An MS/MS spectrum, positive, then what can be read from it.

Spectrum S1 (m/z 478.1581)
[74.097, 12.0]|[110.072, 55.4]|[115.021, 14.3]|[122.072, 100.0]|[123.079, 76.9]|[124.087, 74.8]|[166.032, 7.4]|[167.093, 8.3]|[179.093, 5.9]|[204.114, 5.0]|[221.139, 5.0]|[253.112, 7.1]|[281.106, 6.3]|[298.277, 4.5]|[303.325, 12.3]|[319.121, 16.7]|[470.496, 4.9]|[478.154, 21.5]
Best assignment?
Fragments with one fitting formula: 167.093 C7H11N4O+, 124.087 C6H10N3+, 122.072 C6H8N3+, 110.072 C5H8N3+, 74.097 C4H12N+. Formula candidates: C21H28N5O4S2+ 0.25. RT = 237 s

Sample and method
Mass spectrometer: Q Exactive HF
Preparation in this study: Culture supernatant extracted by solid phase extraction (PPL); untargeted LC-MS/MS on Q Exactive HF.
Study design: Exo-metabolomics of culture supernatant from iron oxidizing bacteria, compared with medium blanks. Supernatants were solid phase extracted and analysed by untargeted LC-MS/MS.
Extract: solid phase extraction (PPL)
Material: culture supernatant
Title: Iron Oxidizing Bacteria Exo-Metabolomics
Keywords: Non-targeted Metabolomics, Iron Oxidizing Bacteria, Exo-Metabolome
